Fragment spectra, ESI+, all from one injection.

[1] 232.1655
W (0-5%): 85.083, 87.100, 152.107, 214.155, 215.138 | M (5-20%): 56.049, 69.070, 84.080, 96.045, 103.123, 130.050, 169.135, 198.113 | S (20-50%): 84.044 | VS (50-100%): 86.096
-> [M+H]+ of C10H21N3O3, probably 2-amino-5-(5-aminopentylamino)-5-oxopentanoic acid, NCCCCCNC(=O)CCC(N)C(=O)O. Likely class: Carboxylic acids and derivatives. Estimated probability 0.74. Eluted at 74 s.
Possible structures for C10H21N3O3 [M+H]+ (probability): 2-amino-5-(5-aminopentylamino)-5-oxopentanoic acid, NCCCCCNC(=O)CCC(N)C(=O)O (74%); none of these (26%)
Fragment ions: m/z 214.155 C10H20N3O2+; m/z 169.135 C9H17N2O+; m/z 152.107 C9H14NO+; m/z 130.050 C5H8NO3+ (piece *C(=O)CCC(N)C(=O)O); m/z 103.123 C5H15N2+ (piece *NCCCCCN); m/z 96.045 C5H6NO+; m/z 86.096 C5H12N+ (piece *CCCCCN); m/z 84.080 C5H10N+; m/z 84.044 C4H6NO+; m/z 69.070 C5H9+; m/z 56.049 C3H6N+

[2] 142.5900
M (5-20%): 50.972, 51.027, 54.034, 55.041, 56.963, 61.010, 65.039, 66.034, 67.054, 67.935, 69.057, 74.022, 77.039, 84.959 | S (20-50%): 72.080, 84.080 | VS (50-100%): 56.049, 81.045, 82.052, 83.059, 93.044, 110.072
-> No confident formula. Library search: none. Eluted at 61 s.

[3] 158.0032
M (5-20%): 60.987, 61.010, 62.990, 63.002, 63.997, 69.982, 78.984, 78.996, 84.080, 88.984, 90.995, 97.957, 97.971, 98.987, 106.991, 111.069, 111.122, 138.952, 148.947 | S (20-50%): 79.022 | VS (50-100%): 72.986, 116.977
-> Likely inorganic or metal-containing ion. Estimated probability 0.80. Eluted at 59 s.

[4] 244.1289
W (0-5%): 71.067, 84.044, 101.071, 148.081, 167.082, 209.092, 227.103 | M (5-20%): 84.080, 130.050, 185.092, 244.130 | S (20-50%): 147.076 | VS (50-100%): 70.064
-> Likely Pro-Gln, NC(=O)CCC(NC(=O)C1CCCN1)C(=O)O or a close isomer (C10H17N3O4, [M+H]+). Estimated probability 0.82. Eluted at 77 s.
Possible structures for C10H17N3O4 [M+H]+ (probability): Pro-Gln, NC(=O)CCC(NC(=O)C1CCCN1)C(=O)O (82%); none of these (18%)
Fragment ions: m/z 244.130 C10H18N3O4+ (precursor); m/z 227.103 C10H15N2O4+; m/z 185.092 C8H13N2O3+; m/z 147.076 C5H11N2O3+; m/z 130.050 C5H8NO3+; m/z 84.080 C5H10N+; m/z 70.064 C4H8N+

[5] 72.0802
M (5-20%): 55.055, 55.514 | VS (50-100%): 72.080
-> Composition C4H10N+; not identified further. Possibly formed in the source. Eluted at 60 s.

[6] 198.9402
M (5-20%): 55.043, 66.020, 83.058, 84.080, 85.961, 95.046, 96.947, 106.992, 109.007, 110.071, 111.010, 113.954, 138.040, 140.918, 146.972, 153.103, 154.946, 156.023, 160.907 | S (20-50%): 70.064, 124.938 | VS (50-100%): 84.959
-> No confident formula. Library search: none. Eluted at 64 s.

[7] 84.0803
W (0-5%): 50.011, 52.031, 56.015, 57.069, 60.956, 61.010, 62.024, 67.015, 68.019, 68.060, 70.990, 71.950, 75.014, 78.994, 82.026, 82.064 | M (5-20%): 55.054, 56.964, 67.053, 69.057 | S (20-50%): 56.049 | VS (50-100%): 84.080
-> C5H10N+; most likely C5H9N as [M+H]+. No structure assigned. This scan alone may not settle the call. Estimated probability 0.75. Eluted at 63 s.
Possible structures for C5H9N [M+H]+ (probability): Pentanenitrile, CCCCC#N (19%); 1-Piperideine, C1=NCCCC1 (9%); 2,3-dimethylcycloprop-2-en-1-amine, CC1=C(C)C1N (3%); none of these (69%)
Fragment ions: m/z 84.080 C5H10N+ (precursor); m/z 57.069 C4H9+; m/z 56.049 C3H6N+; m/z 55.054 C4H7+

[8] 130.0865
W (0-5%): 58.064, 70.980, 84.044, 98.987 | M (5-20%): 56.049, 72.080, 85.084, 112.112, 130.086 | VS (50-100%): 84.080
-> [M+H]+ of C6H11NO2; best candidate, uncertain: Pipecolic acid, O=C(O)C1CCCCN1. Estimated probability 0.61. Eluted at 64 s.
Possible structures for C6H11NO2 [M+H]+ (probability): Pipecolic acid, O=C(O)C1CCCCN1 (61%); none of these (39%)
Fragment ions: m/z 130.086 C6H12NO2+ (precursor); m/z 84.080 C5H10N+; m/z 56.049 C3H6N+

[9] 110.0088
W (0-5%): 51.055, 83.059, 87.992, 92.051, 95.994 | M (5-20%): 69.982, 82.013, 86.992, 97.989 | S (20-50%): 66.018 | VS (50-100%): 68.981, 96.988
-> Likely magnesium adduct ion: MgC3H4NO2+. Estimated probability 0.73. Eluted at 61 s.

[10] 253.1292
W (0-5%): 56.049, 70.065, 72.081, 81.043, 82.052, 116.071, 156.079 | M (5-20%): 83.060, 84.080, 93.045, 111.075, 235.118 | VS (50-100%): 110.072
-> Tentatively Histidylproline, NC(Cc1c[nH]cn1)C(=O)N1CCCC1C(=O)O or a related isomer (C11H16N4O3, [M+H]+). Estimated probability 0.63. Eluted at 78 s.
Possible structures for C11H16N4O3 [M+H]+ (probability): Histidylproline, NC(Cc1c[nH]cn1)C(=O)N1CCCC1C(=O)O (42%); Pro-His, O=C(O)C(Cc1cnc[nH]1)NC(=O)C1CCCN1 (3%); none of these (55%)
Fragment ions: m/z 235.118 C11H15N4O2+; m/z 116.071 C5H10NO2+; m/z 110.072 C5H8N3+; m/z 93.045 C5H5N2+; m/z 83.060 C4H7N2+; m/z 56.049 C3H6N+

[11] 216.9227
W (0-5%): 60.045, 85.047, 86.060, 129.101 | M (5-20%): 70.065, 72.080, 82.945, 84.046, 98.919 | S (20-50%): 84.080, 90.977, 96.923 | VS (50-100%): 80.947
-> Likely salt cluster ion: C2O2ClF3Na3+. This scan alone may not settle the call. Estimated probability 0.95. Eluted at 69 s.

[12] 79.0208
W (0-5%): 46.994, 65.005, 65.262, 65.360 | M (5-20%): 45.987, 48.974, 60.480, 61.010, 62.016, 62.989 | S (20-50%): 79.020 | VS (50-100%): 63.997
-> [M+H]+ of C2H6OS, probably Dimethyl sulfoxide, C[S+](C)[O-]. Eluted at 64 s.

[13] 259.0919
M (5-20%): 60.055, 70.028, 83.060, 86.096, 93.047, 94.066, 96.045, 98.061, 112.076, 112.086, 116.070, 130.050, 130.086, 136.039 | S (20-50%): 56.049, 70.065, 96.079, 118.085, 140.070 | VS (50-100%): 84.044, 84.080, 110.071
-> Ion formula probably C10H15N2O6+. Estimated probability 0.65. Eluted at 78 s.
Fragment ions: m/z 136.039 C7H6NO2+; m/z 130.086 C6H12NO2+; m/z 130.050 C5H8NO3+; m/z 116.070 C5H10NO2+; m/z 96.045 C5H6NO+; m/z 86.096 C5H12N+; m/z 84.080 C5H10N+; m/z 84.044 C4H6NO+; m/z 83.060 C4H7N2+; m/z 70.065 C4H8N+; m/z 70.028 C3H4NO+; m/z 56.049 C3H6N+

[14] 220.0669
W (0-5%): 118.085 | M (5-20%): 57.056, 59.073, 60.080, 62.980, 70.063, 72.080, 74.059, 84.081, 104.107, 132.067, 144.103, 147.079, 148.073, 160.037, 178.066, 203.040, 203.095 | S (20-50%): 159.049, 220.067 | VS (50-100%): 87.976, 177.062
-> Losses from the precursor: NH3 to 203.040, HNCO to 177.062. Low-mass fragments fit 74.059 C3H8NO+. No confident formula. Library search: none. Eluted at 72 s.

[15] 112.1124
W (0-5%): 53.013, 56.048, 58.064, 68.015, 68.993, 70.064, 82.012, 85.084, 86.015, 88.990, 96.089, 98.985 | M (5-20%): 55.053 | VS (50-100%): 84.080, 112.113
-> Composition C7H14N+; not identified further. This scan alone may not settle the call. Estimated probability 0.98. Eluted at 61 s.
Fragment ions: m/z 112.113 C7H14N+ (precursor); m/z 84.080 C5H10N+; m/z 70.064 C4H8N+; m/z 55.053 C4H7+

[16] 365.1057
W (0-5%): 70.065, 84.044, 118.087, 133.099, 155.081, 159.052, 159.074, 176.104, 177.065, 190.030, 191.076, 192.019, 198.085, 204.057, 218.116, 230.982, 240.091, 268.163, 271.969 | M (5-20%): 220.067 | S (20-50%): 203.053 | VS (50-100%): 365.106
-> Composition C12H22NaO11+; not identified further. This scan alone may not settle the call. Estimated probability 0.97. Eluted at 73 s.
Fragment ions: m/z 365.106 C12H22NaO11+ (precursor); m/z 203.053 C6H12NaO6+

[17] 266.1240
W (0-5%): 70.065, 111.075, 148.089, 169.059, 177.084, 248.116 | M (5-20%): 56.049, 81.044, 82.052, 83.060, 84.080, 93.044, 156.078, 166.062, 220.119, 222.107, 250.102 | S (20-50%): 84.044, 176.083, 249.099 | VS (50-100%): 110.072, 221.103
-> C11H16N5O3+; most likely C11H15N5O3 as [M+H]+. No structure assigned. Estimated probability 0.84. Eluted at 77 s.
Possible structures (probability): NC(=O)CCC1NC(=O)C(Cc2cnc[nH]2)NC1=O as [M+H]+ (in silico) (16%); NC(=O)C(Cc1cnc[nH]1)NC(=O)C1CCC(=O)N1 as [M+H]+ (6%); glutaminylhistidine, NC(=O)CCC(N)C(=O)NC(Cc1cnc[nH]1)C(=O)O as [M+H-H2O]+ (3%); none of these (75%)
Fragment ions: m/z 249.099 C11H13N4O3+; m/z 221.103 C10H13N4O2+; m/z 220.119 C10H14N5O+; m/z 176.083 C9H10N3O+; m/z 166.062 C7H8N3O2+; m/z 156.078 C6H10N3O2+; m/z 110.072 C5H8N3+; m/z 93.044 C5H5N2+; m/z 84.080 C5H10N+; m/z 84.044 C4H6NO+; m/z 83.060 C4H7N2+; m/z 81.044 C4H5N2+; m/z 70.065 C4H8N+; m/z 56.049 C3H6N+

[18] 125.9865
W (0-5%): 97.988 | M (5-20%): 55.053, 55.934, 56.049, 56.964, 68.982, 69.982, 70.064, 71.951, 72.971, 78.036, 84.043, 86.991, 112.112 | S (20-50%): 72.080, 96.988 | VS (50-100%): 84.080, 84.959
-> Likely inorganic or metal-containing ion. This scan alone may not settle the call. Estimated probability 0.73. Eluted at 64 s.

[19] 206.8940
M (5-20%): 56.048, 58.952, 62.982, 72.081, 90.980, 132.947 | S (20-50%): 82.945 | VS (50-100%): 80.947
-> Likely inorganic or metal-containing ion. Estimated probability 0.80. Eluted at 67 s.

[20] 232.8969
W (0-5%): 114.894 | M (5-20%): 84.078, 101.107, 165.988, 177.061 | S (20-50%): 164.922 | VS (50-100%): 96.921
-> Likely inorganic or metal-containing ion. Estimated probability 0.80. Eluted at 67 s.

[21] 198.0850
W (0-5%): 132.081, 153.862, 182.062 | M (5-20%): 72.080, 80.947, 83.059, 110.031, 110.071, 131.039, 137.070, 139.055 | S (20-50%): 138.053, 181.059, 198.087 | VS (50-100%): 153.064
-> [M+Na]+ of C6H13N3O3, probably Citrulline, NC(=O)NCCCC(N)C(=O)O. Estimated probability 0.85. Eluted at 73 s.
Possible structures for C6H13N3O3 [M+Na]+ (probability): Citrulline, NC(=O)NCCCC(N)C(=O)O (85%); none of these (15%)
Fragment ions: m/z 198.087 C6H13N3NaO3+ (precursor); m/z 181.059 C6H10N2NaO3+; m/z 153.064 C5H10N2NaO2+; m/z 138.053 C5H9NNaO2+; m/z 110.071 C5H8N3+; m/z 72.080 C4H10N+

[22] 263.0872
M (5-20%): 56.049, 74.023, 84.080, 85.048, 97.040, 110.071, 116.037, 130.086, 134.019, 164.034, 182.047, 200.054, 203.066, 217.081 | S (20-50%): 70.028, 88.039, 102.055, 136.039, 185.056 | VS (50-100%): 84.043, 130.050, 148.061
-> Likely Asp-Glu, NC(CC(=O)O)C(=O)NC(CCC(=O)O)C(=O)O or a close isomer (C9H14N2O7, [M+H]+). Likely class: Carboxylic acids and derivatives. Estimated probability 0.75. Eluted at 77 s.
Possible structures for C9H14N2O7 [M+H]+ (probability): Asp-Glu, NC(CC(=O)O)C(=O)NC(CCC(=O)O)C(=O)O (75%); NC(CCC(=O)O)C(=O)NC(CC(=O)O)C(=O)O (6%); none of these (19%)
Fragment ions: m/z 203.066 C7H11N2O5+; m/z 185.056 C7H9N2O4+; m/z 164.034 C8H6NO3+; m/z 148.061 C5H10NO4+; m/z 136.039 C7H6NO2+; m/z 130.086 C6H12NO2+; m/z 130.050 C5H8NO3+; m/z 102.055 C4H8NO2+; m/z 97.040 C4H5N2O+; m/z 88.039 C3H6NO2+; m/z 84.080 C5H10N+; m/z 74.023 C2H4NO2+; m/z 70.028 C3H4NO+; m/z 56.049 C3H6N+

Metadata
Species: Pseudomonas aeruginosa
Mass spectrometer: timsTOF Pro
Preparation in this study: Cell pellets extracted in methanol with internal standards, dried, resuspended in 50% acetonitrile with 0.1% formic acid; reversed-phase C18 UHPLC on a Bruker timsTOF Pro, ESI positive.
Strain: isolate MHH17767
Method: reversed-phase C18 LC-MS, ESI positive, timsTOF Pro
Time: grown to OD600 about 2
Extract: methanol
Medium: LB medium
Material: bacterial cell pellet
Title: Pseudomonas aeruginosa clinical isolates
Tags: Pseudomonas aeruginosa
Repository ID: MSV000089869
